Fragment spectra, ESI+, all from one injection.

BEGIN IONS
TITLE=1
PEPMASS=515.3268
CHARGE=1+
515.3261 5 C31H48O4P+ precursor
459.2651 40 C27H40O4P+ (loss of C4H8)
403.2025 100 C23H32O4P+ (loss of C8H16)
347.1398 18 C19H24O4P+ (loss of C12H24)
END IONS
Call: Likely formula C31H47O4P ([M+H]+, ion C31H48O4P+). Elutes at 11.3 min.

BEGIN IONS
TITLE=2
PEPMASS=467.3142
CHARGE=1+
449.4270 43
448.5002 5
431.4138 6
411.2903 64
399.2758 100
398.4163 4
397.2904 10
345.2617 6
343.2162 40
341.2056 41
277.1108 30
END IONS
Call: Ion formula probably C30H43O4+. This scan alone may not settle the call. Some main peaks are unassigned, so the spectrum may be mixed. Elutes at 11.3 min.

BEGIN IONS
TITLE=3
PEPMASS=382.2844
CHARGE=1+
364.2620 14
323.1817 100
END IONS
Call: Ion formula probably C24H36N3O+. This scan alone may not settle the call. Some main peaks are unassigned, so the spectrum may be mixed. Elutes at 11.4 min.

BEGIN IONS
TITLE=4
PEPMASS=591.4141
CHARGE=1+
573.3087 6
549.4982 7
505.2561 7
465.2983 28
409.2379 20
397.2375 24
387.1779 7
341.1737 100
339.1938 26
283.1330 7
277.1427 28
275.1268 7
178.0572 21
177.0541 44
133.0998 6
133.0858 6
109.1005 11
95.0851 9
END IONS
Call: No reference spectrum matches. Candidate ion formulas, none certain: C37H55N2O4+, score 0.26. Small ions: 133.0858 C6H13O3+, 109.1005 C8H13+, 95.0851 C7H11+. Elutes at 11.4 min.

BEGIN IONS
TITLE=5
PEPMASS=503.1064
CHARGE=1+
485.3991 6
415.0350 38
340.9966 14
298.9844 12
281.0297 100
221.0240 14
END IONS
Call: Reads as siloxane background ion. This scan alone may not settle the call. Elutes at 11.5 min.

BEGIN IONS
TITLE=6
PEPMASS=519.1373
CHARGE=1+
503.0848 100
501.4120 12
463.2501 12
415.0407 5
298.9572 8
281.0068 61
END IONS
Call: Reads as siloxane background ion. This scan alone may not settle the call. Elutes at 11.6 min.

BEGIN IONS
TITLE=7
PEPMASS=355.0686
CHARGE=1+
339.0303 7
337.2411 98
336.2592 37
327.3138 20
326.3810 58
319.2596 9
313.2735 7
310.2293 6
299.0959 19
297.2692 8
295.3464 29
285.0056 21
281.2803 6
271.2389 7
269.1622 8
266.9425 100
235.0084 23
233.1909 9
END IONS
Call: Reads as siloxane background ion. This scan alone may not settle the call. Elutes at 11.6 min.

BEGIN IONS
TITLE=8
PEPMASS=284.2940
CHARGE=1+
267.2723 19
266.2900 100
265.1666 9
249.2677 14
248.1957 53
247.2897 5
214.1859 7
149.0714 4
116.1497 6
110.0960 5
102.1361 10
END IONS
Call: Ion formula probably C18H38NO+. Some main peaks are unassigned, so the spectrum may be mixed. Elutes at 11.6 min.

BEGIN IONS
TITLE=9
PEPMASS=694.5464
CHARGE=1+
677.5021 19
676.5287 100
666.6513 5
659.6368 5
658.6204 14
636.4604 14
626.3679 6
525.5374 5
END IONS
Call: Reads as inorganic or metal-containing ion. Elutes at 11.6 min.

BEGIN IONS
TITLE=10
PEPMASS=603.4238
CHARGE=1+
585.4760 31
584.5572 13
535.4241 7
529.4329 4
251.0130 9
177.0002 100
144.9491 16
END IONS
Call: Ion formula probably C36H59O7+. This scan alone may not settle the call. Some main peaks are unassigned, so the spectrum may be mixed. Elutes at 11.6 min.

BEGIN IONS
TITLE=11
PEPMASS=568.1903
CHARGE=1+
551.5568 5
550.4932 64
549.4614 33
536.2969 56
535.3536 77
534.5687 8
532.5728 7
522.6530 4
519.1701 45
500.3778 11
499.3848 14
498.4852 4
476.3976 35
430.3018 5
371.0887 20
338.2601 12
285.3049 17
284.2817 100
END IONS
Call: Reads as siloxane background ion. This scan alone may not settle the call. Elutes at 11.7 min.

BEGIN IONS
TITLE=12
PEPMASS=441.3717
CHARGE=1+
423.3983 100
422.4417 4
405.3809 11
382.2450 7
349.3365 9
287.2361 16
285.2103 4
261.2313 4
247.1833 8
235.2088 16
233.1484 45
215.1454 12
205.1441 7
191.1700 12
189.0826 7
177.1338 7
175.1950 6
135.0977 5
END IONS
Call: Ion formula probably C30H49O2+. This scan alone may not settle the call. Some main peaks are unassigned, so the spectrum may be mixed. Elutes at 11.7 min.

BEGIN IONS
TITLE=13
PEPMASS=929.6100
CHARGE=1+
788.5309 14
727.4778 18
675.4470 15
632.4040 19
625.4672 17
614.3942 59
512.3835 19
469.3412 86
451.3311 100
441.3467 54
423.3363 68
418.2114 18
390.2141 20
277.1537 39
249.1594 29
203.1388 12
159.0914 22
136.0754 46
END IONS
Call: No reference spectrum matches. No formula scored well. Small ions: 159.0914 C10H11N2+, 136.0754 C8H10NO+. Commonly read as 159.0914 (tryptophan immonium), 136.0754 (tyrosine immonium), though other structures fit. Elutes at 11.7 min.

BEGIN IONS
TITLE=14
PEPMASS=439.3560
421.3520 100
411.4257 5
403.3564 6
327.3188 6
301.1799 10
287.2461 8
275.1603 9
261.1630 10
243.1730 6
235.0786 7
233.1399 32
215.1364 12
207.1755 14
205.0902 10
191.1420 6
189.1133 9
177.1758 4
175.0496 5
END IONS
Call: Ion formula probably C30H47O2+. Some main peaks are unassigned, so the spectrum may be mixed. Elutes at 11.7 min.

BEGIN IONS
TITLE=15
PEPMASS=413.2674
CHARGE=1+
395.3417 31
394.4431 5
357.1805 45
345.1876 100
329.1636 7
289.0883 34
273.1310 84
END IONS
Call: Ion formula C26H37O4+; adduct and structure open. This scan alone may not settle the call. Some main peaks are unassigned, so the spectrum may be mixed. Elutes at 11.8 min.

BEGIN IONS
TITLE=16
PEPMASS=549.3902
481.3306 7 C31H45O4+ (loss of C5H8)
425.2676 11 C27H37O4+ (loss of C9H16)
413.2675 8 C26H37O4+ (loss of C10H16)
411.2523 6 C26H35O4+ (loss of C10H18)
357.2052 100 C22H29O4+ (loss of C14H24)
341.2106 23 C22H29O3+
291.1586 8 C17H23O4+
285.1479 7 C18H21O3+
END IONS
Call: Ion formula probably C36H53O4+. Elutes at 11.8 min.

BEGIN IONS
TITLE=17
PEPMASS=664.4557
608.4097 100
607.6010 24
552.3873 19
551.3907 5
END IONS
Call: Ion formula probably C42H64O4P+. What was isolated is the M+1 isotope of that ion. Elutes at 11.9 min.

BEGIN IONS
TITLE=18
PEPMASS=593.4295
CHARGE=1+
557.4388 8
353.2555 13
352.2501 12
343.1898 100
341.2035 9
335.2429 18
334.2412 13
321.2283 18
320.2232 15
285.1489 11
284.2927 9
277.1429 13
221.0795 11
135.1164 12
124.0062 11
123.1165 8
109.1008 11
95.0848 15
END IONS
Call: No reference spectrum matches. No formula scored well. Small ions: 135.1164 C10H15+, 123.1165 C9H15+, 109.1008 C8H13+, 95.0848 C7H11+. Elutes at 11.9 min.

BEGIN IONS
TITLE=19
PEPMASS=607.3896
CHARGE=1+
551.3285 24 C34H48O4P+ (loss of C4H8)
495.2649 79 C30H40O4P+ (loss of C8H16)
439.2021 100 C26H32O4P+ (loss of C12H24)
383.1396 17 C22H24O4P+
END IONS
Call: Likely formula C38H55O4P ([M+H]+, ion C38H56O4P+). Elutes at 11.9 min.
Structure candidates for C38H55O4P [M+H]+, most likely first: CC(C)(C)c1ccc(OP(=O)(Oc2ccc(C(C)(C)C)cc2C(C)(C)C)Oc2ccc(C(C)(C)C)cc2C(C)(C)C)cc1 (in silico) 0.16; (2-tert-butylphenyl) bis(2,4-ditert-butylphenyl) phosphate, CC(C)(C)c1ccc(OP(=O)(Oc2ccccc2C(C)(C)C)Oc2ccc(C(C)(C)C)cc2C(C)(C)C)c(C(C)(C)C)c1 0.04; none of these 0.80

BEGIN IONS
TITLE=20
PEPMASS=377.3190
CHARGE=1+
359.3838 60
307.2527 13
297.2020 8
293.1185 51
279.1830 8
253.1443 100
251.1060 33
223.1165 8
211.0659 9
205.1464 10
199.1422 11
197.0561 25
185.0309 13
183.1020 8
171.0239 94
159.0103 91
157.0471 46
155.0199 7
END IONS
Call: Ion formula C28H41+; adduct and structure open. This scan alone may not settle the call. Some main peaks are unassigned, so the spectrum may be mixed. Elutes at 12.0 min.

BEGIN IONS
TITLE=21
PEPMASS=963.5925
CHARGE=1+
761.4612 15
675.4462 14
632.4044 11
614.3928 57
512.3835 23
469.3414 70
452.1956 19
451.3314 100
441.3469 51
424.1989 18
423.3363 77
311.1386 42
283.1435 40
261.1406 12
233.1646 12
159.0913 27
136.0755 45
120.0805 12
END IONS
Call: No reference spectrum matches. No formula scored well. Small ions: 159.0913 C10H11N2+, 136.0755 C8H10NO+, 120.0805 C8H10N+. Commonly read as 159.0913 (tryptophan immonium), 136.0755 (tyrosine immonium), though other structures fit. Elutes at 12.0 min.

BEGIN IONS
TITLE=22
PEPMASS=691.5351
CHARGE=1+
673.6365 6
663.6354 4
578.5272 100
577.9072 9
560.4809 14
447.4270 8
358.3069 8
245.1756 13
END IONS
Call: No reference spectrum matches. Candidate ion formulas, none certain: C39H71N4O6+, score 0.12. Elutes at 12.0 min.

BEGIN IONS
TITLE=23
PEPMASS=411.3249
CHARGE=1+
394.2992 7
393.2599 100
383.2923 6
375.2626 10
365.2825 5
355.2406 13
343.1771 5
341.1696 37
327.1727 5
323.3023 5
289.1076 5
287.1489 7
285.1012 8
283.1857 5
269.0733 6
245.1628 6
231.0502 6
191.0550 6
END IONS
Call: Ion formula C28H43O2+; adduct and structure open. This ion alone may not settle the call. Some main peaks are unassigned, so the spectrum may be mixed. Elutes at 12.1 min.

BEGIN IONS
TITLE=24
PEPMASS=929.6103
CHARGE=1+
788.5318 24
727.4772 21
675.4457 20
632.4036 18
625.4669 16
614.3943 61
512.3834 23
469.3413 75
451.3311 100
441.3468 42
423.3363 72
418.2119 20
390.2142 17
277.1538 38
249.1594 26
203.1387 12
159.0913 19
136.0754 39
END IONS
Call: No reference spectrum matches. No formula scored well. Small ions: 159.0913 C10H11N2+, 136.0754 C8H10NO+. Commonly read as 159.0913 (tryptophan immonium), 136.0754 (tyrosine immonium), though other structures fit. Elutes at 12.2 min.

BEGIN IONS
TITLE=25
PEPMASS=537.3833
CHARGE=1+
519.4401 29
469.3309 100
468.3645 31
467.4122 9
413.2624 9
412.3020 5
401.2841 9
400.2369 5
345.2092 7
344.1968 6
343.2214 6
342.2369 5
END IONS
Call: Ion formula probably C35H51O4+. What was isolated is the M+2 isotope of that ion. Elutes at 12.2 min.

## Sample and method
Source given for the study: soil microbial community
Acquired on: LTQ Orbitrap Velos Pro
Material: arid grassland soil
Time: 90 min after wet-up
Treatment: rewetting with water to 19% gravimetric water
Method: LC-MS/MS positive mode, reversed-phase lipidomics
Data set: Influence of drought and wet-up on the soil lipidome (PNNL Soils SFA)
